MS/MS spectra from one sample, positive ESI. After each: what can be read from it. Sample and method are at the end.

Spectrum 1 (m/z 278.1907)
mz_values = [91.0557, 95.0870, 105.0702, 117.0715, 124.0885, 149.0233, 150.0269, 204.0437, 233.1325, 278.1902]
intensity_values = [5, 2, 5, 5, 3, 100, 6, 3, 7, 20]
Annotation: Ion formula C20H24N+; adduct and structure open. Much of the strong signal is not assigned to this ion. Retention 6.6 min.

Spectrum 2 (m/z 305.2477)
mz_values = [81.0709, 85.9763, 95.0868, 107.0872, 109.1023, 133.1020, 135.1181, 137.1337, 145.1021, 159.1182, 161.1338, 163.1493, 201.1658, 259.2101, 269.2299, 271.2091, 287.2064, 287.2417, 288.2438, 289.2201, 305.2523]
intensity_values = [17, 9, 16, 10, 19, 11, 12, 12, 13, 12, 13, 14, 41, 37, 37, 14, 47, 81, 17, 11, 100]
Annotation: Small ions: 145.1021 C11H13+, 133.1020 C10H13+. Retention 6.6 min.

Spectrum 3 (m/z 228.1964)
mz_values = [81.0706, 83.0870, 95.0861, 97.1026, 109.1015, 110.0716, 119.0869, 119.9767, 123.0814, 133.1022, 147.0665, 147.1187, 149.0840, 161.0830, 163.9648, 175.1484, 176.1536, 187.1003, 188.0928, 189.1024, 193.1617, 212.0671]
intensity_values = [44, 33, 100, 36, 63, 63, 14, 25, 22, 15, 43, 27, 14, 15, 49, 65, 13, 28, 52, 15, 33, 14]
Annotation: Ion formula C13H26NO2+; adduct and structure open. Retention 6.7 min.

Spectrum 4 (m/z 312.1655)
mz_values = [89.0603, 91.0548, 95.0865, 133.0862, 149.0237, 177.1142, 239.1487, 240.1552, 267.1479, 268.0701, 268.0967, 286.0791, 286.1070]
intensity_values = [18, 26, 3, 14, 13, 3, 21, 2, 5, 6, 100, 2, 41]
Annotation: Small ions: 133.0862 C6H13O3+, 91.0548 C7H7+, 89.0603 C4H9O2+. Retention 6.7 min.

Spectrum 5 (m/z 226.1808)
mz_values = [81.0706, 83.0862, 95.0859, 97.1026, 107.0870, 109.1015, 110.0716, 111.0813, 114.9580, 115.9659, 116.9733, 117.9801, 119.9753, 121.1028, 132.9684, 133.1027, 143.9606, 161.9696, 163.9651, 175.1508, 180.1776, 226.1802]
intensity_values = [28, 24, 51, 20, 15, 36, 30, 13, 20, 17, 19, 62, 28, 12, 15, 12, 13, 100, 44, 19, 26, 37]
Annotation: Tentative composition C13H24NO2+. This ion alone may not settle the call. Much of the strong signal is not assigned to this ion. Retention 6.7 min.

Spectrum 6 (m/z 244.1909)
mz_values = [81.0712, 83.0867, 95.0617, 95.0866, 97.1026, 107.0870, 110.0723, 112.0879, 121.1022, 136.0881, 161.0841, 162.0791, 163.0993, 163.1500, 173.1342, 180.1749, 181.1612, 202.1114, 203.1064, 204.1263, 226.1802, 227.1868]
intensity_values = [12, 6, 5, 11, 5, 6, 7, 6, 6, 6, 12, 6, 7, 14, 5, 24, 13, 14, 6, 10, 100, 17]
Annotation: Likely formula C13H25NO3 ([M+H]+, ion C13H26NO3+). Retention 6.7 min.
Peak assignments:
  226.1802: C13H24NO2+ (loss of H2O)
  180.1749: C12H22N+ (loss of CH2O2 + H2O)
  121.1022: C9H13+ (loss of C4H13NO3)
  95.0866: C7H11+ (loss of C6H15NO3)
  83.0867: C6H11+ (loss of C7H15NO3)
Ranked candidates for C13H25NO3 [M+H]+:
  13-amino-13-oxotridecanoic acid, NC(=O)CCCCCCCCCCCC(=O)O (in silico), p=0.13
  12-formamidododecanoic acid, O=CNCCCCCCCCCCCC(=O)O, p=0.03
  other, p=0.84

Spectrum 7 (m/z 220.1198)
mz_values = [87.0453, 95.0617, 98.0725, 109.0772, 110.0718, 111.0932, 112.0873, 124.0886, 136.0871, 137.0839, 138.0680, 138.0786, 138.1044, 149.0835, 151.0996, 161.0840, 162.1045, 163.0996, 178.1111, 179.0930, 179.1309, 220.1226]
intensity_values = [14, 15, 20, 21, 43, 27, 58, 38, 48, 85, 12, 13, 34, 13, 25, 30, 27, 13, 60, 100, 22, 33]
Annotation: Tentative composition C10H14N5O+. Retention 6.8 min.
Peak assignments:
  179.0930: C8H11N4O+ (loss of C2H3N)
  138.0786: C5H8N5+ (loss of C5H6O)
  137.0839: C8H11NO+•
  136.0871: C7H10N3+ (loss of C3H4N2O)
  112.0873: C5H10N3+ (loss of C5H4N2O)
  110.0718: C5H8N3+ (loss of C5H6N2O)
  109.0772: C6H9N2+ (loss of C4H5N3O)

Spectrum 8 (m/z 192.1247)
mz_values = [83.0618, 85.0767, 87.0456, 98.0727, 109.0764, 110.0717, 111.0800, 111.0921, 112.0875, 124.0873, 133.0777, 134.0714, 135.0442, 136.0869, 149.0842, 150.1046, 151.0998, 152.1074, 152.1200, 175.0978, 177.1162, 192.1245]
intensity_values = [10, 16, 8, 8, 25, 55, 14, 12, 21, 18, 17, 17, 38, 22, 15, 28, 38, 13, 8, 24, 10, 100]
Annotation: Ion formula C9H14N5+; adduct and structure open. Retention 7.0 min.

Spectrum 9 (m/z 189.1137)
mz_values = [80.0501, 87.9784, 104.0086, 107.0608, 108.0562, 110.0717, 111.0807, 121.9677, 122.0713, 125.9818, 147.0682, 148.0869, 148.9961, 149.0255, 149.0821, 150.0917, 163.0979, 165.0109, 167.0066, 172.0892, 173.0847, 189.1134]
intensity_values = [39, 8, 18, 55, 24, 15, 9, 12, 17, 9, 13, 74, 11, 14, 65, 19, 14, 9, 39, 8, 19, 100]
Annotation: Tentative composition C10H13N4+. Retention 7.5 min.
Peak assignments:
  189.1134: precursor
  163.0979: C8H11N4+ (loss of C2H2)
  149.0821: C7H9N4+ (loss of C3H4)
  148.0869: C8H10N3+ (loss of C2H3N)
  122.0713: C6H8N3+ (loss of C4H5N)
  110.0717: C5H8N3+ (loss of C5H5N)
  108.0562: C5H6N3+ (loss of C5H7N)
  107.0608: C6H7N2+ (loss of C4H6N2)
  80.0501: C5H6N+ (loss of C5H7N3)

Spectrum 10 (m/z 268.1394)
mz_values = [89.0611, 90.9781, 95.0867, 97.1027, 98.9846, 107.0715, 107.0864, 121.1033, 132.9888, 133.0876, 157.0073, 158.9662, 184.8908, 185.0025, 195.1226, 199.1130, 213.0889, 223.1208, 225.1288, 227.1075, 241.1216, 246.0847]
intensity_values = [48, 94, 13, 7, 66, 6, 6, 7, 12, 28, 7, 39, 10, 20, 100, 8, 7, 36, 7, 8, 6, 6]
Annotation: Tentative composition C10H22NO7+. This spectrum alone may not be enough to confirm it. Much of the strong signal is not assigned to this ion. Retention 7.6 min.

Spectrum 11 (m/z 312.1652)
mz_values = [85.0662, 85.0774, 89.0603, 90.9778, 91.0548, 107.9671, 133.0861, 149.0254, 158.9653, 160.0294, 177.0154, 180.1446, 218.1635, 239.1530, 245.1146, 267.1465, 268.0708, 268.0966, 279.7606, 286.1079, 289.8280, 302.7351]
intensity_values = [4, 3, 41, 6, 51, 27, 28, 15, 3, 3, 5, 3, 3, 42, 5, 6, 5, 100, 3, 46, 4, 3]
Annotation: Small ions: 133.0861 C6H13O3+, 91.0548 C7H7+, 89.0603 C4H9O2+. Retention 7.7 min.

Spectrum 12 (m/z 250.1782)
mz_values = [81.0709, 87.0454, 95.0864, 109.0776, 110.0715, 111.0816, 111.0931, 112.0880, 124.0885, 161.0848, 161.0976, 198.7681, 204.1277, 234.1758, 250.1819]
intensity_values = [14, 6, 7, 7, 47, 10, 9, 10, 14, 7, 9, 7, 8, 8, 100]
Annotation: Small ions: 95.0864 C7H11+. Retention 7.7 min.

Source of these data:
Acquired on: Q Exactive
Study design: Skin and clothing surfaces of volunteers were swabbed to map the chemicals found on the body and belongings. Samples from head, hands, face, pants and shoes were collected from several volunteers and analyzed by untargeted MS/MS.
Preparation in this study: Prewashed swabs wetted with 50% ethanol; extracts analyzed by data dependent LC-MS/MS on a Q Exactive.
Run type: pooled QC
Title: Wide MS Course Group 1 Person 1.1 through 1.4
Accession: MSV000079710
